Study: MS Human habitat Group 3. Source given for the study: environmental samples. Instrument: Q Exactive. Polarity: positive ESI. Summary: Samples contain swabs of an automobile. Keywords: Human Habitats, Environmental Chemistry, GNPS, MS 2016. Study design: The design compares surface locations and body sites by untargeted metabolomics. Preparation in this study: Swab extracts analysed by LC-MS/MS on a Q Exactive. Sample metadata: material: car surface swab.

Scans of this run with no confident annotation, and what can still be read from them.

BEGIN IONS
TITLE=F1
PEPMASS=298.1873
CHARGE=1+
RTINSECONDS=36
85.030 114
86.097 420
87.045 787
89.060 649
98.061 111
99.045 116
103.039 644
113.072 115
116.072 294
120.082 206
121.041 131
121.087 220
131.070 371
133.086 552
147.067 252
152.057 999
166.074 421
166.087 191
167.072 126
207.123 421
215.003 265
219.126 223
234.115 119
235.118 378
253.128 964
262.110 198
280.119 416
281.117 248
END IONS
Composition C12H28NO7+; not identified further. This scan alone may not settle the call. Confidence 0.95.
Peaks:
253.128 C10H21O7+ loss of C2H7N
235.118 C10H19O6+ loss of C2H9NO
207.123 C9H19O5+ loss of C3H9NO2
167.072 C9H11O3+ loss of C3H17NO4
166.087 C9H12NO2+ loss of C3H16O5
131.070 C6H11O3+ loss of C6H17NO4
103.039 C4H7O3+ loss of C8H21NO4
99.045 C5H7O2+ loss of C7H21NO5
89.060 C4H9O2+
87.045 C4H7O2+

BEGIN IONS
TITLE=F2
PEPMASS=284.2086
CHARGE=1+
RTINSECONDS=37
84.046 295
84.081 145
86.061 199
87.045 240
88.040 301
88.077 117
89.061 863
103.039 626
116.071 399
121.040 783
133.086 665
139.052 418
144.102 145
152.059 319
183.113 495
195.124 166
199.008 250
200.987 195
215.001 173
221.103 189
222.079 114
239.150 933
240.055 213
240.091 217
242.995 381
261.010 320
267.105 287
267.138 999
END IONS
By mass alone: 84.081 C5H10N+.

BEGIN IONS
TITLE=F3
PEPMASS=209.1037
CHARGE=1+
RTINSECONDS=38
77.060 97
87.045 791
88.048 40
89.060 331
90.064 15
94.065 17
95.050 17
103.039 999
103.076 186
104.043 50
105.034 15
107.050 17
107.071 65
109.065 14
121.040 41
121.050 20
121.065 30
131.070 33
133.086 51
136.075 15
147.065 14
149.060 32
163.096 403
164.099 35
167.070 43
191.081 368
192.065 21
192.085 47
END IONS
By mass alone: 107.071 C4H11O3+, 103.076 C5H11O2+, 103.039 C4H7O3+, 89.060 C4H9O2+, 87.045 C4H7O2+, 77.060 C3H9O2+. Possible markers: 89.060 (polyethylene glycol unit).

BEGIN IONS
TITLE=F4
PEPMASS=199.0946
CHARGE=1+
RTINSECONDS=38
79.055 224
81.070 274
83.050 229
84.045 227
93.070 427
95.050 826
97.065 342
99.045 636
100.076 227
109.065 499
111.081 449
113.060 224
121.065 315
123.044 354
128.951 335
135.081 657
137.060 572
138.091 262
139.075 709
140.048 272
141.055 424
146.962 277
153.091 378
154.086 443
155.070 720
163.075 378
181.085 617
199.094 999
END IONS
Ion formula probably C8H16NaO4+. Another ion of the same compound would help confirm this.

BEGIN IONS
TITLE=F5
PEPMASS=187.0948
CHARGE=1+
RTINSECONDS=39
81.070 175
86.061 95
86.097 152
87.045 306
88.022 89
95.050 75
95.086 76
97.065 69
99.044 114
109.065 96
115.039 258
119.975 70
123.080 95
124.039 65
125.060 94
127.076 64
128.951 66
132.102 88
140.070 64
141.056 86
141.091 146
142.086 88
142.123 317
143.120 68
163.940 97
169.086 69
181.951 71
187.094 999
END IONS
Losses from the precursor: H2O to 169.086. By mass alone: 115.039 C5H7O3+.

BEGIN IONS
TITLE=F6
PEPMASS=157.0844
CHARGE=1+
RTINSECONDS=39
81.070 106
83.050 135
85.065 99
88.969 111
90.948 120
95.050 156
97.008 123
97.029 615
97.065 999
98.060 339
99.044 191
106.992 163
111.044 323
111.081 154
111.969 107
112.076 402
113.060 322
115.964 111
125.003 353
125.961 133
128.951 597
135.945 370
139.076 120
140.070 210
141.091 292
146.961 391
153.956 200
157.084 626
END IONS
Ion formula probably C6H14NaO3+. The call may need more than this one scan. Much of the strong signal is not assigned to this ion.

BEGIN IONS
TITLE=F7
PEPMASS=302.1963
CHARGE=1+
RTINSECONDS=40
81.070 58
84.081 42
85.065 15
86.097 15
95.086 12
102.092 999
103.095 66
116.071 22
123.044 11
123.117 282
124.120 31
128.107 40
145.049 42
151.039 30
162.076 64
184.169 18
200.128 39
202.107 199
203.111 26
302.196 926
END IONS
Tentatively CC1(C)CC(OC(=O)CCC(=O)O)CC(C)(C)N1CCO or a related isomer (C15H27NO5, [M+H]+). Confidence 0.51.
Possible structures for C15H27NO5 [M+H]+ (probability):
CC1(C)CC(O)CC(C)(C)N1CCOC(=O)CCC(=O)O (30%)
CC1(C)CC(OC(=O)CCC(=O)O)CC(C)(C)N1CCO (30%)
none of these (40%)
Peaks:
302.196 precursor
202.107 C9H16NO4+ loss of C6H12O
162.076 C6H12NO4+ loss of C9H16O
145.049 C6H9O4+ loss of C9H19NO
128.107 C7H14NO+ loss of C8H14O4
123.117 C9H15+ loss of C6H13NO5
102.092 C5H12NO+
84.081 C5H10N+
81.070 C6H9+

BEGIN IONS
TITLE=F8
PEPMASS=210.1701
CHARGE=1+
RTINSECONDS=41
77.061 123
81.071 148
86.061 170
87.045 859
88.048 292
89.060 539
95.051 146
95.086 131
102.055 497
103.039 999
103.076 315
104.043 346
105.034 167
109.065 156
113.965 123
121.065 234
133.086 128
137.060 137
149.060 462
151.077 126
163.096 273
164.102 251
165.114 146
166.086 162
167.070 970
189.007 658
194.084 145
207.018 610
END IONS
Not annotated.

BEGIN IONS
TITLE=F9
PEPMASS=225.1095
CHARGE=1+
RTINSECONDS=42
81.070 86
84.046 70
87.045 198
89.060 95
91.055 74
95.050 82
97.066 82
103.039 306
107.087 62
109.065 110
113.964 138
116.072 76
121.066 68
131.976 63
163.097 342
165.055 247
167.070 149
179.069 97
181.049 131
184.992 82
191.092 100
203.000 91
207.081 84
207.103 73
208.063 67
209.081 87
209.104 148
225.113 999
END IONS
Ion formula probably C12H17O4+.

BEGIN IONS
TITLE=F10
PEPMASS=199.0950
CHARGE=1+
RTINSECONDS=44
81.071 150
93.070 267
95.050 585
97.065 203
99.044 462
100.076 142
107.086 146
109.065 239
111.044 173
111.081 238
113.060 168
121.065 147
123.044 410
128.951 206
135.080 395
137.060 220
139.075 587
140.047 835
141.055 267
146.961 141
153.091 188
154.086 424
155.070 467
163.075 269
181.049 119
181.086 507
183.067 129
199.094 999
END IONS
Losses from the precursor: H2O to 181.086, 2 H2O to 163.075, C2H4O2 to 139.075, CH2O2 + H2O to 135.080. By mass alone: 141.055 C7H9O3+, 123.044 C7H7O2+, 113.060 C6H9O2+, 111.081 C7H11O+, 111.044 C6H7O2+, 109.065 C7H9O+, 107.086 C8H11+, 99.044 C5H7O2+, 95.050 C6H7O+, 93.070 C7H9+.

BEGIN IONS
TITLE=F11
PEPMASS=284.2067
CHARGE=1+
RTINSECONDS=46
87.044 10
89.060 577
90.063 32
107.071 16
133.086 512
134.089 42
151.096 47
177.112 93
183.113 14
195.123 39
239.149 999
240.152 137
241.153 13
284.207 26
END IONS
Tentatively 3,6,9,12,15-Pentaoxaheptadecan-1-ol, CCOCCOCCOCCOCCOCCO (C12H26O6, [M+NH4]+). Confidence 0.55.
Possible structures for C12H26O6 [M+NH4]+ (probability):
3,6,9,12,15-Pentaoxaheptadecan-1-ol, CCOCCOCCOCCOCCOCCO (55%)
none of these (45%)
Peaks:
284.207 precursor
239.149 C10H23O6+ loss of C2H7N
151.096 C6H15O4+ loss of C6H15NO2
89.060 C4H9O2+ loss of C8H21NO4

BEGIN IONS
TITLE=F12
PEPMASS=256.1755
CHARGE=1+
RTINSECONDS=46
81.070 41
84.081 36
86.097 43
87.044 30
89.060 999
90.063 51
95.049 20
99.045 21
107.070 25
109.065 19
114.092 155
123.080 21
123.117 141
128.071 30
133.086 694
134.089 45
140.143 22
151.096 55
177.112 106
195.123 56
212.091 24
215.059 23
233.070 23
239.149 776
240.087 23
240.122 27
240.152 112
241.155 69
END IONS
[M+NH4]+ of C10H22O6, probably pentaethylene glycol, OCCOCCOCCOCCOCCO. Confidence 0.88.
Possible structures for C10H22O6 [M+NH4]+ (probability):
pentaethylene glycol, OCCOCCOCCOCCOCCO (88%)
none of these (12%)
Peaks:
239.149 C10H23O6+ loss of NH3
195.123 C8H19O5+ loss of C2H7NO
151.096 C6H15O4+ loss of C4H11NO2
123.117 C9H15+ loss of CH11NO6
89.060 C4H9O2+ loss of C6H17NO4
81.070 C6H9+ loss of C4H17NO6

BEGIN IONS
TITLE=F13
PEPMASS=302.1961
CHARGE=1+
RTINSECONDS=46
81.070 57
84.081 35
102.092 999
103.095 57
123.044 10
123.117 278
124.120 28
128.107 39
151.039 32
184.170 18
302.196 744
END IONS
Tentatively CC1(C)CC(OC(=O)CCC(=O)O)CC(C)(C)N1CCO (C15H27NO5, [M+H]+). Confidence 0.66.
Possible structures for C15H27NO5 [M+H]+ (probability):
CC1(C)CC(OC(=O)CCC(=O)O)CC(C)(C)N1CCO (66%)
CC1(C)CC(O)CC(C)(C)N1CCOC(=O)CCC(=O)O (5%)
CCON1C(C)(C)CC(OC(=O)CCC(=O)O)CC1(C)C (4%)
CC(O)N1C(C)(C)CC(OC(=O)CCC(=O)O)CC1(C)C (3%)
none of these (22%)
Peaks:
302.196 precursor
123.117 C9H15+ loss of C6H13NO5
102.092 C5H12NO+
81.070 C6H9+

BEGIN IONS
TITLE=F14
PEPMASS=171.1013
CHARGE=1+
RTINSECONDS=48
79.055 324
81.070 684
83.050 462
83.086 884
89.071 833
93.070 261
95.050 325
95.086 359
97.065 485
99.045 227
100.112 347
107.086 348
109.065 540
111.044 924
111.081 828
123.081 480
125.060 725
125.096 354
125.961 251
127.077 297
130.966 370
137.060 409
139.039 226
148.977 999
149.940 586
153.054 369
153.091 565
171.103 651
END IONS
Losses from the precursor: H2O to 153.091, CH2O2 to 125.096, C2H6O to 125.060, C2H4O2 to 111.081. By mass alone: 111.081 C7H11O+, 111.044 C6H7O2+, 109.065 C7H9O+, 107.086 C8H11+, 99.045 C5H7O2+, 97.065 C6H9O+, 95.086 C7H11+, 95.050 C6H7O+, 93.070 C7H9+, 83.086 C6H11+, 83.050 C5H7O+, 81.070 C6H9+, 79.055 C6H7+.

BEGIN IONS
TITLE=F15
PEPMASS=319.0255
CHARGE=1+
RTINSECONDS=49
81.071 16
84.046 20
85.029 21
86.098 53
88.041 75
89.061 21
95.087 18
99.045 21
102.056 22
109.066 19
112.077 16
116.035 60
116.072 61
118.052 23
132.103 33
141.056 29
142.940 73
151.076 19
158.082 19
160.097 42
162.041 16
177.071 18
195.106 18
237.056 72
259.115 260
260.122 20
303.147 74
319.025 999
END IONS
By mass alone: 99.045 C5H7O2+, 95.087 C7H11+, 89.061 C4H9O2+, 85.029 C4H5O2+.

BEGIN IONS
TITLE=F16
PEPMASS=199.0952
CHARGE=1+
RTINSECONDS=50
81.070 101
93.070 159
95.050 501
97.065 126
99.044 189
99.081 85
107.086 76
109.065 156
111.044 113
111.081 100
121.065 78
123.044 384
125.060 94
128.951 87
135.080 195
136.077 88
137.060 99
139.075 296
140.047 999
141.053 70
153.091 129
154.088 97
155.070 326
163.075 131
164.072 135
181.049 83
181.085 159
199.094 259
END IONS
Ion C10H15O4+, likely [M+H]+ of C10H14O4; structure open. This scan alone may not settle the call. Confidence 0.78.
Peaks:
181.085 C10H13O3+ loss of H2O
163.075 C10H11O2+ loss of 2 H2O
155.070 C8H11O3+ loss of C2H4O
153.091 C9H13O2+ loss of CH2O2
140.047 C7H8O3+•
139.075 C8H11O2+ loss of C2H4O2
137.060 C8H9O2+ loss of C2H6O2
135.080 C9H11O+ loss of CH2O2 + H2O
125.060 C7H9O2+ loss of C3H6O2
123.044 C7H7O2+ loss of C3H8O2
121.065 C8H9O+ loss of C2H6O3
111.081 C7H11O+ loss of C3H4O3
111.044 C6H7O2+ loss of C4H8O2
109.065 C7H9O+ loss of C3H6O3
107.086 C8H11+ loss of C2H4O4
99.081 C6H11O+ loss of C4H4O3
99.044 C5H7O2+ loss of C5H8O2
97.065 C6H9O+ loss of C4H6O3
95.050 C6H7O+ loss of C4H8O3
93.070 C7H9+ loss of C3H6O4
81.070 C6H9+ loss of C4H6O4

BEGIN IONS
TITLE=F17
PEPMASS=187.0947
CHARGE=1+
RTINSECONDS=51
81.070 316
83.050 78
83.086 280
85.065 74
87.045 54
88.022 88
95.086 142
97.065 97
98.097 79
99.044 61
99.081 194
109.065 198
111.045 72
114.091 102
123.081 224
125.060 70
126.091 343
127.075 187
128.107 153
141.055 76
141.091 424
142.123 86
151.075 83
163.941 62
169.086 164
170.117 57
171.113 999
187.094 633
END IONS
Losses from the precursor: H2O to 169.086. By mass alone: 111.045 C6H7O2+.

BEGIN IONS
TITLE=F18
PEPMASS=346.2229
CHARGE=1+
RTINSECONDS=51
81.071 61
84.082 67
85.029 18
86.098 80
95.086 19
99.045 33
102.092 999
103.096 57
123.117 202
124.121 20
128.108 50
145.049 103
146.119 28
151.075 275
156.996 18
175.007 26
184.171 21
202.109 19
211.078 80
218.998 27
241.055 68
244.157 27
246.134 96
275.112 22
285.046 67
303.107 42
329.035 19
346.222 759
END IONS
Ion formula probably C17H32NO6+. Confidence 0.50.
Peaks:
346.222 precursor
246.134 C11H20NO5+ loss of C6H12O
151.075 C9H11O2+ loss of C8H21NO4
145.049 C6H9O4+
128.108 C7H14NO+
123.117 C9H15+
102.092 C5H12NO+

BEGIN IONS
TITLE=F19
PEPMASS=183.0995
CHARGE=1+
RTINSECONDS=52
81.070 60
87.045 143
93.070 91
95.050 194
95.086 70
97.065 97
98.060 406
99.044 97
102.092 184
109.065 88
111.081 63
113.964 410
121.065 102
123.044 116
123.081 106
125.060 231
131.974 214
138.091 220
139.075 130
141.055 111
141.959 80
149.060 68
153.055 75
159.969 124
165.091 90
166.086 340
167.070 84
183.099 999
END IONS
By mass alone: 109.065 C7H9O+, 102.092 C5H12NO+, 87.045 C4H7O2+.
